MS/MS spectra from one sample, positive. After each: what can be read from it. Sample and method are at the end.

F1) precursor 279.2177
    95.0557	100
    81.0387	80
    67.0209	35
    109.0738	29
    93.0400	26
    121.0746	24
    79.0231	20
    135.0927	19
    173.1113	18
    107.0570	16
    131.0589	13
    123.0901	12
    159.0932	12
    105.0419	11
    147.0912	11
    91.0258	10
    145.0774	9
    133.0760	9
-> Low-mass fragments fit 147.0912 C9H11N2+, 133.0760 C8H9N2+. No formula scored well. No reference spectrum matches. RT 5.0 min.

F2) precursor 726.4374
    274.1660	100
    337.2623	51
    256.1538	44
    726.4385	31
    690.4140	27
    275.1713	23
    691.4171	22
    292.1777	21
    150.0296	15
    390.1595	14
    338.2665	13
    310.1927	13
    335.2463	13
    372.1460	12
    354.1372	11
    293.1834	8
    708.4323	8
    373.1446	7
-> Mass differences fit 2 H2O to 690.4140. Low-mass fragments fit 150.0296 C6H4N3O2+. No formula scored well. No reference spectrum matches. RT 5.4 min.

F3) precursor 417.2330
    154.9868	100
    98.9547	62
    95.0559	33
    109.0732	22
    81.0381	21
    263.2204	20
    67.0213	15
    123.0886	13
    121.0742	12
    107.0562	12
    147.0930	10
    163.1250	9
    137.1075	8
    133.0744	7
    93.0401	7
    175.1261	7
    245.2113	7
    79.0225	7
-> Low-mass fragments fit 137.1075 C8H13N2+. No formula scored well. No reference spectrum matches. RT 5.1 min.

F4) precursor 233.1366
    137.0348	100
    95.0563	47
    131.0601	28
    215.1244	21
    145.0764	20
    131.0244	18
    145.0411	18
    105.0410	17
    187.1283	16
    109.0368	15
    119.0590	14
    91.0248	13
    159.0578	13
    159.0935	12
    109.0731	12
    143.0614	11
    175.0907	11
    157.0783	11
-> Mass differences fit H2O to 215.1244. No formula scored well. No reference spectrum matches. RT 4.0 min.

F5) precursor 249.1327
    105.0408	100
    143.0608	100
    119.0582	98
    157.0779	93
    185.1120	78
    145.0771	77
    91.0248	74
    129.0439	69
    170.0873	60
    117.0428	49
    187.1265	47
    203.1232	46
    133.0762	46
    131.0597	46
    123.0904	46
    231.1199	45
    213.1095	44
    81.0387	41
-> Low-mass fragments fit 131.0597 C8H7N2+, 129.0439 C8H5N2+. No formula scored well. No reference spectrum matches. RT 4.2 min.

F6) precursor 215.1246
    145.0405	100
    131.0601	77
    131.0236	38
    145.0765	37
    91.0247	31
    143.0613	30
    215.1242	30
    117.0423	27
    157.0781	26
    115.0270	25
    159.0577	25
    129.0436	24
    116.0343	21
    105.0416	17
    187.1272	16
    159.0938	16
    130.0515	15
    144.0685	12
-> No formula scored well. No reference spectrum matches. RT 4.0 min.

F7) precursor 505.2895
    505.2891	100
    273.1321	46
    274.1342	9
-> Ranked ion formulas (unconfirmed): C25H42N2NaO7+ (score 0.12, explains 82%). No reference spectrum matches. RT 5.6 min.

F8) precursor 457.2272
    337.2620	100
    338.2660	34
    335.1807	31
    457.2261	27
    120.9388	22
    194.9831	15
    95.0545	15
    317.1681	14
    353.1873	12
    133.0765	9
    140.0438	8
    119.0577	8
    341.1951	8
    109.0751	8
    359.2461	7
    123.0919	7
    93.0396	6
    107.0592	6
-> Low-mass fragments fit 133.0765 C8H9N2+, 123.0919 C7H11N2+, 109.0751 C6H9N2+. No formula scored well. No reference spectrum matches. RT 5.0 min.

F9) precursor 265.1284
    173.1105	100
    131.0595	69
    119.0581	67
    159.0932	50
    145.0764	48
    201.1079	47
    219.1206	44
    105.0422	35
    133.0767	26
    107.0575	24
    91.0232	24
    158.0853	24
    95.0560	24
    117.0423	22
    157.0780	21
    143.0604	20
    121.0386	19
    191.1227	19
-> Best ion formula, uncertain: C12H17N4O3+. A better scan would help confirm this. RT 3.5 min.

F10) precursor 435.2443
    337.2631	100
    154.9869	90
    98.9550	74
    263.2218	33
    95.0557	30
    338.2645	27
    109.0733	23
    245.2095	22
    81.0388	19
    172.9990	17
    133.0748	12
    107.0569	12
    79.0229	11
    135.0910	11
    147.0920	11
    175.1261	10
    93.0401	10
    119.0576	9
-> Low-mass fragments fit 147.0920 C9H11N2+, 135.0910 C8H11N2+. No formula scored well. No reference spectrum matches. RT 5.1 min.

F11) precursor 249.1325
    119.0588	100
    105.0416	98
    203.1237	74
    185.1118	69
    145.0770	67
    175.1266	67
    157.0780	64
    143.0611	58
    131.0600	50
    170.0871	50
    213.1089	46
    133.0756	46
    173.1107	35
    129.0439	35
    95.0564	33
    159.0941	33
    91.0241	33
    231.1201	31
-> Low-mass fragments fit 133.0756 C8H9N2+, 131.0600 C8H7N2+, 129.0439 C8H5N2+. No formula scored well. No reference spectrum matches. RT 4.2 min.

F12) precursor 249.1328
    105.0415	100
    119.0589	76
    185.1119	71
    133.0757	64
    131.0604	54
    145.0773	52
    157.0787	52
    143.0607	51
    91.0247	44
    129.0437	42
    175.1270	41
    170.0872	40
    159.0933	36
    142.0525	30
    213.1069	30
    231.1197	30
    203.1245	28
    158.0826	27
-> Low-mass fragments fit 133.0757 C8H9N2+, 131.0604 C8H7N2+. No formula scored well. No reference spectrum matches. RT 4.3 min.

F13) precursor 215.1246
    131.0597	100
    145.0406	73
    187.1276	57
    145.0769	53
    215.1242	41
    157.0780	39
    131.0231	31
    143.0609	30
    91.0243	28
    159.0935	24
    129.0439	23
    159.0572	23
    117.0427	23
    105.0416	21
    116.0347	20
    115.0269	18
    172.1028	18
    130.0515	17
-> No formula scored well. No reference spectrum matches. RT 4.8 min.

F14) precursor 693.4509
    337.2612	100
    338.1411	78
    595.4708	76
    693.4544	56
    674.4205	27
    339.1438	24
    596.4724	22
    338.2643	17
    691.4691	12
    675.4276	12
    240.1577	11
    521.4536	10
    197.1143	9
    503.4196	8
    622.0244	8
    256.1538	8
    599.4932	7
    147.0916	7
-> Mass differences fit H3PO4 to 595.4708. Low-mass fragments fit 147.0916 C9H11N2+. No formula scored well. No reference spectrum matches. RT 6.0 min.

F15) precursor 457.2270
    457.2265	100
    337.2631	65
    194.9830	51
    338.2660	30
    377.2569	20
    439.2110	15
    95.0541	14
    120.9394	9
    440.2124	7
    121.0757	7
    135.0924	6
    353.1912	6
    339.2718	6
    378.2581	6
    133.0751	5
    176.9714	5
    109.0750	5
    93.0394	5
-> Low-mass fragments fit 133.0751 C8H9N2+, 121.0757 C7H9N2+. No formula scored well. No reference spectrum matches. RT 5.1 min.

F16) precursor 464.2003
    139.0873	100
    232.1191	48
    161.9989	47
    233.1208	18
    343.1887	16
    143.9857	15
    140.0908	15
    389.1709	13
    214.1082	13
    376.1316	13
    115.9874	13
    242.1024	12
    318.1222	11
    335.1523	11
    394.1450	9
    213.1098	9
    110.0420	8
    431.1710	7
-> Low-mass fragments fit 139.0873 C7H11N2O+. No formula scored well. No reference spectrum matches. RT 3.3 min.

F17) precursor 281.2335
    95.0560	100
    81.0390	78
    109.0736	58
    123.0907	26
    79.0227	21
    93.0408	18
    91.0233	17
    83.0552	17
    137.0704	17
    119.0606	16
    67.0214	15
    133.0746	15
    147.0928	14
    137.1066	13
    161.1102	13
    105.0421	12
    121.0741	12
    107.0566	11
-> Low-mass fragments fit 137.1066 C8H13N2+. No formula scored well. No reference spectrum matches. RT 5.8 min.

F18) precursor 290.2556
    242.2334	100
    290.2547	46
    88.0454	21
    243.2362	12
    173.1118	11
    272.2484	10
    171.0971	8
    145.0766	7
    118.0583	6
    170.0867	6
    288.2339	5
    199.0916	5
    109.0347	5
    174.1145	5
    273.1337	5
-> No formula scored well. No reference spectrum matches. RT 4.3 min.

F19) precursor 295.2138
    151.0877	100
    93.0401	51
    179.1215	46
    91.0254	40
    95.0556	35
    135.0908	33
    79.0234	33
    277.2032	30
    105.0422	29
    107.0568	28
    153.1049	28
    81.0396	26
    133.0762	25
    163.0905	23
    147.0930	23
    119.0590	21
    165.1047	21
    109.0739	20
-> Mass differences fit H2O to 277.2032. Low-mass fragments fit 135.0908 C8H11N2+, 133.0762 C8H9N2+. No formula scored well. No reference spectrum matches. RT 5.2 min.

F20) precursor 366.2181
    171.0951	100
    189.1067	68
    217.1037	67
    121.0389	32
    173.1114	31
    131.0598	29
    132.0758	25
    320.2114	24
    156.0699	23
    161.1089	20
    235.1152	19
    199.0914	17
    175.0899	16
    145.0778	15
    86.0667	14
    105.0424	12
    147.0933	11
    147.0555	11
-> Best ion formula, uncertain: C22H28N3O2+. Some main peaks are unassigned, so the spectrum may be mixed. RT 3.5 min.

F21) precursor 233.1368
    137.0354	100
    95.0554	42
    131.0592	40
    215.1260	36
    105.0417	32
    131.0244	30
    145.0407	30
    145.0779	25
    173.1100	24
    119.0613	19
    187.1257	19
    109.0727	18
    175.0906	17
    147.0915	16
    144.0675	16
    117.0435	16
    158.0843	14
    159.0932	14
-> Mass differences fit H2O to 215.1260. No formula scored well. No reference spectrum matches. RT 4.1 min.

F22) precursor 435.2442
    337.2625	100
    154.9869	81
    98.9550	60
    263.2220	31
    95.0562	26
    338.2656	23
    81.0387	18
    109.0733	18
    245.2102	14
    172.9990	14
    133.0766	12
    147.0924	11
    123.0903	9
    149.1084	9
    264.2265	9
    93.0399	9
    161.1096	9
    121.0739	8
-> No formula scored well. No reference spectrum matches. RT 5.1 min.

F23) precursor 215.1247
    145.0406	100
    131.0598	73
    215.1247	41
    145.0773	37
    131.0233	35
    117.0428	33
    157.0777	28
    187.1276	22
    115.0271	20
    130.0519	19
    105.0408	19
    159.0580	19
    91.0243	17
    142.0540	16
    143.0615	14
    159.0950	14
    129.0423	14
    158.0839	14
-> No formula scored well. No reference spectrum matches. RT 4.1 min.

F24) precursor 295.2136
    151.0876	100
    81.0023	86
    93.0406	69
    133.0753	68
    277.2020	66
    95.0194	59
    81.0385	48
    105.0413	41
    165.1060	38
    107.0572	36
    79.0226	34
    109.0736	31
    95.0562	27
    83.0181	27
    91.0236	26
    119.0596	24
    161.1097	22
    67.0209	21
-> Mass differences fit H2O to 277.2020. Low-mass fragments fit 133.0753 C8H9N2+, 119.0596 C7H7N2+. No formula scored well. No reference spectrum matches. RT 5.2 min.

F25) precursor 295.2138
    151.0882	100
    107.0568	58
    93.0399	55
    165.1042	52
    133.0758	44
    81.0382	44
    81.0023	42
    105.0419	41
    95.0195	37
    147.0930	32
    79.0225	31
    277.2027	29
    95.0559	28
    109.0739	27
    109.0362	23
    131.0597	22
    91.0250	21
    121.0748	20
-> Mass differences fit H2O to 277.2027. Low-mass fragments fit 133.0758 C8H9N2+, 131.0597 C8H7N2+. No formula scored well. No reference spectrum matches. RT 5.2 min.

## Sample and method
Sample origin: Lactarius luculentus var. laetus
Acquired on: impact HD
Study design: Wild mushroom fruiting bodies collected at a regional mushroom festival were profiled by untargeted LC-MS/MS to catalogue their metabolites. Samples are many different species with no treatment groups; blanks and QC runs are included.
Material: mushroom fruiting body tissue
Extract: methanol
Setting: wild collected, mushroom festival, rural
Data set: Mount Pisgah Mushrooms 2019 Samples
Tags: Mushrooms, Mount Pisgah
